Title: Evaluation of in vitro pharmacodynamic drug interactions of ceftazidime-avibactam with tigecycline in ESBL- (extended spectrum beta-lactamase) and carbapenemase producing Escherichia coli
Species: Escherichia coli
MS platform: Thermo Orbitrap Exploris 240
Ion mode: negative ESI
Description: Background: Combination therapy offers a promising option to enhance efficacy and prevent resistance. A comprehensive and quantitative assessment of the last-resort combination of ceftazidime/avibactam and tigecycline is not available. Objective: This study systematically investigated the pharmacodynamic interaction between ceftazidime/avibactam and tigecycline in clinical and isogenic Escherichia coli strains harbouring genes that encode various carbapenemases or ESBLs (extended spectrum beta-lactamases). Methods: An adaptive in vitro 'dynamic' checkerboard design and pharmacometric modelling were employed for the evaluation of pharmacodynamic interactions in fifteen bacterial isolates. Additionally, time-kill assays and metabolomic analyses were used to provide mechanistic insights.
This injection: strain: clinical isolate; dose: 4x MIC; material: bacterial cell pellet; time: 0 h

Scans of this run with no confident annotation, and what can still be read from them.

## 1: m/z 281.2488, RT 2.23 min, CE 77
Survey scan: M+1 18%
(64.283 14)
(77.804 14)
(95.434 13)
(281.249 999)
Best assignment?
The ion is C18H33O2-. This scan alone may not settle the call.

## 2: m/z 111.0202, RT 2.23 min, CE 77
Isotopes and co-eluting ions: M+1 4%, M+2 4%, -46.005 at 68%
(41.999 999) CNO-
(111.020 582) precursor
What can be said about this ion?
The ion is C4H3N2O2-. This scan alone may not settle the call.

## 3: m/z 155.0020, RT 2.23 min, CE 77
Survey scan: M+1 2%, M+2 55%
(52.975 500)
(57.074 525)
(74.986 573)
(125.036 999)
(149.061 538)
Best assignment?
Ion formula probably C3H7O5S-. This scan alone may not settle the call. Much of the strong signal is not assigned to this ion.

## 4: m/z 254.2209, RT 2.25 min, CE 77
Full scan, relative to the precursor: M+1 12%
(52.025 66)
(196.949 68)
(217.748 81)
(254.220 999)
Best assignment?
The ion is C16H29O2-. What was isolated is the M+1 isotope of that ion.

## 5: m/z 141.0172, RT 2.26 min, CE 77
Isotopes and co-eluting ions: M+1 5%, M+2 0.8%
(59.014 999) C2H3O2-
Annotation?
Ion formula probably C4H6NaO4-. This ion alone may not settle the call.

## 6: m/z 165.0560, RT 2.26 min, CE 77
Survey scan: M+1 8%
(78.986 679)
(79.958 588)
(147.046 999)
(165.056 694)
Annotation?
The ion is C9H9O3-.

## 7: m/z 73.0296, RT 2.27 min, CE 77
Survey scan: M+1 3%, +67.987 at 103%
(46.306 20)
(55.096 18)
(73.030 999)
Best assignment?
The ion is C3H5O2-. This scan alone may not settle the call.

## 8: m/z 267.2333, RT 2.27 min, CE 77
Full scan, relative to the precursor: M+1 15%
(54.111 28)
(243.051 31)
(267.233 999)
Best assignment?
Ion formula probably C17H31O2-. This scan alone may not settle the call.

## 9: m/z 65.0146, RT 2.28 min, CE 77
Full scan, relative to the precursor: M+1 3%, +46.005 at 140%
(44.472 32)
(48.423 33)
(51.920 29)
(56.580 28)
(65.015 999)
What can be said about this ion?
The ion is C3HN2-. This scan alone may not settle the call.

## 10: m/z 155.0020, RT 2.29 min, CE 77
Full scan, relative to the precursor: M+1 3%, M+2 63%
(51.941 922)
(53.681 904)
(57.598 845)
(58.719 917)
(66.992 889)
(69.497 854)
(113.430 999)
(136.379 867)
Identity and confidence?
Ion formula probably C3H7O5S-. This scan alone may not settle the call. Much of the strong signal is not assigned to this ion.

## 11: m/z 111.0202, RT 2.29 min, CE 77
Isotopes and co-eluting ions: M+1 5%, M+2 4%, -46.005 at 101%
(41.999 999) CNO-
(50.231 41)
(61.595 41)
(111.020 650) precursor
Annotation?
The ion is C4H3N2O2-. This scan alone may not settle the call.

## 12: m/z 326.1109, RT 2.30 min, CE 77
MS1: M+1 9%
(55.558 173)
(134.048 999) C5H4N5-
(150.365 190)
(159.310 170)
(283.266 154)
Which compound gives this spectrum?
The ion is C12H16N5O6-. This scan alone may not settle the call.
Chance of each structure for C10H13N5O4 [M+CH3COO]-: Adenosine, Nc1ncnc2c1ncn2C1OC(CO)C(O)C1O 0.30; something else 0.70

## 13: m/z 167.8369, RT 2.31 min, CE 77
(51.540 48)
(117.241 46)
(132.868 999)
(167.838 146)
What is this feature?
Reads as inorganic or metal-containing ion. This scan alone may not settle the call.

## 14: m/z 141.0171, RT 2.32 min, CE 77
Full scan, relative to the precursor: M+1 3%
(59.014 999) C2H3O2-
What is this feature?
Ion formula probably C4H6NaO4-. This ion alone may not settle the call.

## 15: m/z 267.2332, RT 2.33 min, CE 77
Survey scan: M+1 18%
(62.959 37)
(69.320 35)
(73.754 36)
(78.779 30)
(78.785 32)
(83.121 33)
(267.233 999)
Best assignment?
Ion formula probably C17H31O2-. This scan alone may not settle the call.

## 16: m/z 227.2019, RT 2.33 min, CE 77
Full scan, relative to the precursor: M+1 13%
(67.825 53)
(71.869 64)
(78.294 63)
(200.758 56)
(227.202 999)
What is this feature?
The ion is C14H27O2-. This scan alone may not settle the call.

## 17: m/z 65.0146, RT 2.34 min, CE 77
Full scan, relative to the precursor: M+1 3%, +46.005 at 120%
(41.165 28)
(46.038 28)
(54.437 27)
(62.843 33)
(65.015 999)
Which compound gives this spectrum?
The ion is C3HN2-. This scan alone may not settle the call.

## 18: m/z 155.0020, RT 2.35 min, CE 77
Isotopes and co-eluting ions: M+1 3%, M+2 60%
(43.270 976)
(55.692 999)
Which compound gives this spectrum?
Ion formula probably C3H7O5S-. This scan alone may not settle the call. Much of the strong signal is not assigned to this ion.

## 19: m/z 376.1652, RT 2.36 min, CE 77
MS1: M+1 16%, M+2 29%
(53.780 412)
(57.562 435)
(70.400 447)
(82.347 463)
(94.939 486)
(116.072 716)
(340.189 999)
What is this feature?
The ion is C16H27ClN3O5-. This ion alone may not settle the call. Much of the strong signal is not assigned to this ion.

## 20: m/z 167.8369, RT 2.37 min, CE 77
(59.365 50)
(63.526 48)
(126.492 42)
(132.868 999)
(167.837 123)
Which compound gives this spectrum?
Reads as inorganic or metal-containing ion. This scan alone may not settle the call.

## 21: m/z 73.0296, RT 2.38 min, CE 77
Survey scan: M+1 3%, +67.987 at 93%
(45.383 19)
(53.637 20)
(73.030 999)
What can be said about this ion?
The ion is C3H5O2-. This scan alone may not settle the call.

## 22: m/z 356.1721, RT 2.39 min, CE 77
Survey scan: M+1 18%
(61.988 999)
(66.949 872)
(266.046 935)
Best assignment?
Ion formula probably C17H26NO7-. This scan alone may not settle the call. Much of the strong signal is not assigned to this ion.

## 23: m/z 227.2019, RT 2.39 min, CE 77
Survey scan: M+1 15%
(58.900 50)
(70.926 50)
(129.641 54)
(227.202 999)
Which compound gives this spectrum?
The ion is C14H27O2-. This scan alone may not settle the call.

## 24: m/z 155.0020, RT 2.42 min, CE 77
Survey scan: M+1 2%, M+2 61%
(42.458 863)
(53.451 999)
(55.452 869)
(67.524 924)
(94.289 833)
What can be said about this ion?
Ion formula probably C3H7O5S-. This scan alone may not settle the call. Much of the strong signal is not assigned to this ion.

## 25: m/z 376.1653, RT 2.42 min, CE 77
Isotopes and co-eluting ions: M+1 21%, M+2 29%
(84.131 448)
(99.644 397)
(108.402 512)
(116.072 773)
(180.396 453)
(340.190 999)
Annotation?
The ion is C16H27ClN3O5-. This ion alone may not settle the call. Much of the strong signal is not assigned to this ion.

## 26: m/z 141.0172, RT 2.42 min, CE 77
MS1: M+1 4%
(59.014 999) C2H3O2-
Best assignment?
Ion formula probably C4H6NaO4-. This ion alone may not settle the call.

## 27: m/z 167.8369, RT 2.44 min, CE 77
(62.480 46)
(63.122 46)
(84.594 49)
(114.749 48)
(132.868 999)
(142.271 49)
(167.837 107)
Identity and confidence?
Reads as inorganic or metal-containing ion. This scan alone may not settle the call.

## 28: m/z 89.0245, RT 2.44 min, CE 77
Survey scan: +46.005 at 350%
(43.019 439) C2H3O-
(77.189 208)
(89.025 999) precursor
Which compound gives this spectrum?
The ion is C3H5O3-. This scan alone may not settle the call.

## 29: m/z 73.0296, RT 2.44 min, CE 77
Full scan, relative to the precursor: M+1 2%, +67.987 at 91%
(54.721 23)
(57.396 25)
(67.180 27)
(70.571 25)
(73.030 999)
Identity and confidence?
Ion formula probably C3H5O2-. This scan alone may not settle the call.

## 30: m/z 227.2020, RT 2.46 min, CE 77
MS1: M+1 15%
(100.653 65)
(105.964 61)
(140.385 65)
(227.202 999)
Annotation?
Ion formula probably C14H27O2-. This scan alone may not settle the call.

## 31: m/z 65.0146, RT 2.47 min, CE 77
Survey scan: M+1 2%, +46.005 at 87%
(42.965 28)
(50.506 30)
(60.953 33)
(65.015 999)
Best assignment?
The ion is C3HN2-. This scan alone may not settle the call.

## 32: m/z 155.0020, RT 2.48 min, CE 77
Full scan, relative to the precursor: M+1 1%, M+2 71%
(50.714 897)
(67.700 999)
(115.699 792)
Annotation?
Ion formula probably C3H7O5S-. This scan alone may not settle the call. Much of the strong signal is not assigned to this ion.

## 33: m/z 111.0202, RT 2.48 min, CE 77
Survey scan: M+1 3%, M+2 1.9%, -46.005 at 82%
(41.999 999) CNO-
(42.153 44)
(60.525 43)
(70.117 41)
(82.446 46)
(111.020 582) precursor
Identity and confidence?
The ion is C4H3N2O2-. This scan alone may not settle the call.

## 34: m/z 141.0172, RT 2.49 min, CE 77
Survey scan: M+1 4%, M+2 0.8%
(59.014 999) C2H3O2-
What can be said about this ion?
Ion formula probably C4H6NaO4-. This ion alone may not settle the call.
